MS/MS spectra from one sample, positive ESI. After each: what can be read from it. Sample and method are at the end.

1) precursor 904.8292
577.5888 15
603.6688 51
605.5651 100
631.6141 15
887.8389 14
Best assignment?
Composition C57H110NO6+; not identified further. A better scan would help confirm this. Much of the strong signal is not assigned to this ion. Eluted at 28.8 min.

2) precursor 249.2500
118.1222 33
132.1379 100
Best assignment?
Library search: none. Formula: undetermined. Eluted at 29.0 min.

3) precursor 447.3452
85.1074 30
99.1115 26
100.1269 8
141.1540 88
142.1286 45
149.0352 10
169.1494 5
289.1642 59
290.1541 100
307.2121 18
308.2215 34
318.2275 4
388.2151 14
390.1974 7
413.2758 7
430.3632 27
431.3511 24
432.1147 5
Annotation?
Ion formula probably C28H47O4+. A better scan would help confirm this. Much of the strong signal is not assigned to this ion. Eluted at 29.2 min.

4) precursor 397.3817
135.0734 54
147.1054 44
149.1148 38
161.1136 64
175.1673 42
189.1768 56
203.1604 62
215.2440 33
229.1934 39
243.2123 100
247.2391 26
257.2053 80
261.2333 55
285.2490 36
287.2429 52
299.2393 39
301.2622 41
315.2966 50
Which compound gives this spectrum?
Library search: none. Formula: undetermined. Eluted at 29.1 min.

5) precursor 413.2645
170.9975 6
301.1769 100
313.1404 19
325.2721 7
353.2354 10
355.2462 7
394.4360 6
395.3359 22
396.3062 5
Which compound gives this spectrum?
Ion formula probably C24H38NaO4+. Estimated probability 0.71. Eluted at 29.1 min.
Fragment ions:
  301.1769 C17H26NaO3+
  313.1404 C17H22NaO4+
  325.2721 C20H37O3+ loss of C4HNaO

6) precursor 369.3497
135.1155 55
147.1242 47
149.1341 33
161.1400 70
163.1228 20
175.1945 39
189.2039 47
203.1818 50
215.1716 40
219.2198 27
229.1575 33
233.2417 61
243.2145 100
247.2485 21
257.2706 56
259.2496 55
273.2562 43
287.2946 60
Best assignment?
Composition C27H45+; not identified further. A better scan would help confirm this. Much of the strong signal is not assigned to this ion. Eluted at 28.9 min.

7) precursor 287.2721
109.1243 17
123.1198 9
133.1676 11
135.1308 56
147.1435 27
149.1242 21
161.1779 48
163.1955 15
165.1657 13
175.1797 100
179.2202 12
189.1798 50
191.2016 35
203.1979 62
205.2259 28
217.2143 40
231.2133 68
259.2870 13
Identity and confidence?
Composition C21H35+; not identified further. A better scan would help confirm this. Much of the strong signal is not assigned to this ion. Eluted at 29.4 min.

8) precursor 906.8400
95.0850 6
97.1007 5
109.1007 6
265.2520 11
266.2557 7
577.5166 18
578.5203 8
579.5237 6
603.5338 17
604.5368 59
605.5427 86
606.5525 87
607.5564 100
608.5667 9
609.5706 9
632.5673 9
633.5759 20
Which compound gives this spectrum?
Composition C57H110NO6+; not identified further. The selected precursor is its M+2 isotope peak. Eluted at 28.9 min.

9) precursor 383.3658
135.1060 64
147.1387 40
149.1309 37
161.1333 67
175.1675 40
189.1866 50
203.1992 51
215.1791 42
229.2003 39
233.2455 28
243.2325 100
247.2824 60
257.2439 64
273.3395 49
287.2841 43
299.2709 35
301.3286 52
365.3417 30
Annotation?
Composition C28H47+; not identified further. A better scan would help confirm this. Much of the strong signal is not assigned to this ion. Eluted at 28.9 min.

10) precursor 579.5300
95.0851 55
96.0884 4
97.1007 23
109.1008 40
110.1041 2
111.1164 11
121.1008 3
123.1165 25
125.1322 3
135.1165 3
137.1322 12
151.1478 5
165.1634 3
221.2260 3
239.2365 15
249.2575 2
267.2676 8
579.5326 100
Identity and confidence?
Ion formula probably C37H71O4+. Eluted at 28.8 min.
Fragment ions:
  95.0851 C7H11+
  97.1007 C7H13+
  109.1008 C8H13+
  111.1164 C8H15+
  121.1008 C9H13+
  123.1165 C9H15+
  125.1322 C9H17+
  135.1165 C10H15+
  137.1322 C10H17+
  151.1478 C11H19+
  165.1634 C12H21+
  221.2260 C16H29+
  239.2365 C16H31O+
  249.2575 C18H33+
  267.2676 C18H35O+
  579.5326 C37H71O4+ precursor

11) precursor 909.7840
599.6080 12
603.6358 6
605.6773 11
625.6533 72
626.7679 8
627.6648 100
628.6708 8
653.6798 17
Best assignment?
Composition C57H106NaO6+; not identified further. A better scan would help confirm this. Eluted at 28.9 min.

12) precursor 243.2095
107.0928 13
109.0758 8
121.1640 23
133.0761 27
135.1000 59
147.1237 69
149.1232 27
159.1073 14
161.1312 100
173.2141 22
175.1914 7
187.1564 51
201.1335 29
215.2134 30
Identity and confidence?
Composition C18H27+; not identified further. A better scan would help confirm this. Much of the strong signal is not assigned to this ion. Eluted at 29.4 min.

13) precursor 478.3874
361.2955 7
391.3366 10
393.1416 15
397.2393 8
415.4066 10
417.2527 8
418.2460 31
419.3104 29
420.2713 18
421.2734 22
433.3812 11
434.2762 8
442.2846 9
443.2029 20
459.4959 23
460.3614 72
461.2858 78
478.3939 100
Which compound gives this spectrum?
Ion formula probably C29H52NO4+. A better scan would help confirm this. Eluted at 29.2 min.

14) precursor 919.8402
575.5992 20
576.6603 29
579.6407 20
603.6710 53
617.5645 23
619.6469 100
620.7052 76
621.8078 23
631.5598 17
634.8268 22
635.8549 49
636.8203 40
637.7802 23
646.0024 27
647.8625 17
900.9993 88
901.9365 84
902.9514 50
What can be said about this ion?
Ion formula probably C57H111N2O6+. Another ion of the same compound would help confirm this. Eluted at 28.8 min.

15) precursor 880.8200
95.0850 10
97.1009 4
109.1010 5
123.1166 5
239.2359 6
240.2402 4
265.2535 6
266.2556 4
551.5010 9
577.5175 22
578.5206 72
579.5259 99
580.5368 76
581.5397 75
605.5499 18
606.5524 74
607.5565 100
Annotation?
Composition C55H108NO6+; not identified further. The selected precursor is its M+2 isotope peak. Eluted at 28.9 min.

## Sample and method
Sample origin: Homo sapiens
Acquired on: LTQ Velos ETD
Material: blood plasma
Method: LC-MS/MS lipidomics positive mode
Clinical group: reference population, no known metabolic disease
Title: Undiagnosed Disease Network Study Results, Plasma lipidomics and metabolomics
